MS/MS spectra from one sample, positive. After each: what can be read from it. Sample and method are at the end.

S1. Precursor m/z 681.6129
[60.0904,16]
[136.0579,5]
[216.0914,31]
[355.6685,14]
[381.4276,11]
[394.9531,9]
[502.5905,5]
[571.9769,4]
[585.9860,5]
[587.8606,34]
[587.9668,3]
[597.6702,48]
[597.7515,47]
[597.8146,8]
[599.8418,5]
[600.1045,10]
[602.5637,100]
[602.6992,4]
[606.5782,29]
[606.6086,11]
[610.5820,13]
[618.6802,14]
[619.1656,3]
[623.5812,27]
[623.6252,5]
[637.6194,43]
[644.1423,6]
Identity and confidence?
Likely inorganic or metal-containing ion. (p = 0.65). tR 23.3 min.

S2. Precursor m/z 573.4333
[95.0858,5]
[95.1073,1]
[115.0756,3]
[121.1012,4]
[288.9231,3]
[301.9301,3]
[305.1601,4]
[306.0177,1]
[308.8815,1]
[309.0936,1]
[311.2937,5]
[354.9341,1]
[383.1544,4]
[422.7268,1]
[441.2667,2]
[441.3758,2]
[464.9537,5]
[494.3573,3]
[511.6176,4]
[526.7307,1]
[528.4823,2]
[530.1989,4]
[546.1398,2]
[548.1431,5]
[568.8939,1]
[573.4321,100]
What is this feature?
Fragments with one fitting formula: 121.1012 C9H13+, 115.0756 C6H11O2+, 95.0858 C7H11+. tR 22.7 min.

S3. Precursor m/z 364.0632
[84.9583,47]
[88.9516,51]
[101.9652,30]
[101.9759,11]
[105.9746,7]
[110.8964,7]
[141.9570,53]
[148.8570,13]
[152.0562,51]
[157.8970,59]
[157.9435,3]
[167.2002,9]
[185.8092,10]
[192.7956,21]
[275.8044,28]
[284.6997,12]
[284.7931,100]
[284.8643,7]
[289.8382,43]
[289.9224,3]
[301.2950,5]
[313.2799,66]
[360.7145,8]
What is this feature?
Likely inorganic or metal-containing ion. (p = 0.65). tR 23.5 min.

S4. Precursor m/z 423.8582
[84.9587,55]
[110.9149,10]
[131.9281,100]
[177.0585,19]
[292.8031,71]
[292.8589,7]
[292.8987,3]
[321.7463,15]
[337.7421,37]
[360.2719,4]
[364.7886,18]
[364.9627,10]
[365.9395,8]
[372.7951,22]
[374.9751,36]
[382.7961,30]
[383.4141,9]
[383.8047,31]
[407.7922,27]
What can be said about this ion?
Likely inorganic or metal-containing ion. (p = 0.65). tR 23.7 min.

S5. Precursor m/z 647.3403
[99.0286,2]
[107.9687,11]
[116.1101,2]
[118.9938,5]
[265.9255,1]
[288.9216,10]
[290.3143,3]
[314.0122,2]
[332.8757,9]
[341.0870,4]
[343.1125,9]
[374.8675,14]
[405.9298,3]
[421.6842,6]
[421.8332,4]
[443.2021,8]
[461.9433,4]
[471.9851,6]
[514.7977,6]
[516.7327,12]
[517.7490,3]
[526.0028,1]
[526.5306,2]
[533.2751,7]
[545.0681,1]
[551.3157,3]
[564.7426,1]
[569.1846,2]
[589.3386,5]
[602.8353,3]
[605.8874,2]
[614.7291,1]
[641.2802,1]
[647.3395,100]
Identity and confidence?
Tentative composition C33H52NaO11+. tR 22.9 min.

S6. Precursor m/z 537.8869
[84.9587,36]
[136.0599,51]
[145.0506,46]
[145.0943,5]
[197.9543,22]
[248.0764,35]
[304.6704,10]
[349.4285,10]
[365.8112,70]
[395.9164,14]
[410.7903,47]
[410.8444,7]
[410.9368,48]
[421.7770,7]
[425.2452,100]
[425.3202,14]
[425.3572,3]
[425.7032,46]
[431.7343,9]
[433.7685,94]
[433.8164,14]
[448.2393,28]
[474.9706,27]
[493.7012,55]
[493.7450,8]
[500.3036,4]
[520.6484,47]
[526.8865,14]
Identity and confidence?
Likely inorganic or metal-containing ion. (p = 0.65). tR 23.4 min.

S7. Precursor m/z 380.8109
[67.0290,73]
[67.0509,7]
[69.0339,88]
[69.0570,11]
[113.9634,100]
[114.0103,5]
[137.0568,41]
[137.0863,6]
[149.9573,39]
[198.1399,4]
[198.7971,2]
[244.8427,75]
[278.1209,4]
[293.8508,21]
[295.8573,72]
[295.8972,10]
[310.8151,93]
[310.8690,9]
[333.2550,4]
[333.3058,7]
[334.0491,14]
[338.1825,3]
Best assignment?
Fragments with one fitting formula: 69.0339 C4H5O+, 67.0290 C3H3N2+. tR 23.8 min.

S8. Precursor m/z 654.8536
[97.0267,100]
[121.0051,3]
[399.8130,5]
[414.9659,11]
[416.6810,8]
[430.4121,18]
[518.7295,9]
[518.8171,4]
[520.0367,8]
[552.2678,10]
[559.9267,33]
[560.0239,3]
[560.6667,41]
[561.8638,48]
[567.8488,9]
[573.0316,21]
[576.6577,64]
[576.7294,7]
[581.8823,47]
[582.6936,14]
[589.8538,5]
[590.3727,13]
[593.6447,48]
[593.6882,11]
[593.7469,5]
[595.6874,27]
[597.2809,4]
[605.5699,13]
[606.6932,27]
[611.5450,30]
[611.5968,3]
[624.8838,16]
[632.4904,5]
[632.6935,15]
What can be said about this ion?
Likely inorganic or metal-containing ion. (p = 0.65). tR 23.3 min.

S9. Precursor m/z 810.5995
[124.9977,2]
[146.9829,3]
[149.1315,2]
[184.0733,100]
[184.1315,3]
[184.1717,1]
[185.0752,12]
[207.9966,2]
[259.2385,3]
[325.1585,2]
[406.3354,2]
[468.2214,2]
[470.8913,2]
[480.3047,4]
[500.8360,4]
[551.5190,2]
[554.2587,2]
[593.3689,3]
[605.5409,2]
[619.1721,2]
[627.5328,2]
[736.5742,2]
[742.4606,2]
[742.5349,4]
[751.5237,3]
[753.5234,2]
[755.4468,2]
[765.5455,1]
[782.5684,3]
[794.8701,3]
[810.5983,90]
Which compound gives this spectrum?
[M+H]+ of PC 38:4, C46H84NO8P. This scan alone may not settle the call. (p = 0.91). tR 22.5 min.
Annotated peaks: 810.5983 C46H85NO8P+ (precursor) | 742.5349 C41H77NO8P+ (C5H8 lost) | 184.0733 C5H15NO4P+

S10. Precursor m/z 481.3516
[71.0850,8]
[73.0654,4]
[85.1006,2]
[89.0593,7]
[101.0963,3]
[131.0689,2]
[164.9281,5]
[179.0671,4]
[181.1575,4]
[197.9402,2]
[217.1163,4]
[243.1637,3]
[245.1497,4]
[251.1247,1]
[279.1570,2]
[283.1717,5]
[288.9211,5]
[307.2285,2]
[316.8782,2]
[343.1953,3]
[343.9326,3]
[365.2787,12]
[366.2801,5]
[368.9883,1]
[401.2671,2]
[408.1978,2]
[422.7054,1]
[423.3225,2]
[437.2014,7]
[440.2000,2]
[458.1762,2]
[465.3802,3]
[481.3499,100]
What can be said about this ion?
Fragments with one fitting formula: 101.0963 C6H13O+, 89.0593 C4H9O2+, 85.1006 C6H13+, 73.0654 C4H9O+, 71.0850 C5H11+. tR 22.5 min.

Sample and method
Organism: Homo sapiens
Acquired on: 6540 Q-TOF LC/MS
Preparation in this study: Intracellular metabolites extracted with cold acetonitrile/water and methanol:ACN:water; HSS T3 C18 reversed-phase UPLC, Agilent 6540 Q-TOF, positive mode, data-dependent MS/MS.
This injection: material: MAIT cells (CD161+ TCR Va7.2+), intracellular extract; treatment: IL-12/IL-18 plus anti-CD3/CD28; time: 16 h
Project: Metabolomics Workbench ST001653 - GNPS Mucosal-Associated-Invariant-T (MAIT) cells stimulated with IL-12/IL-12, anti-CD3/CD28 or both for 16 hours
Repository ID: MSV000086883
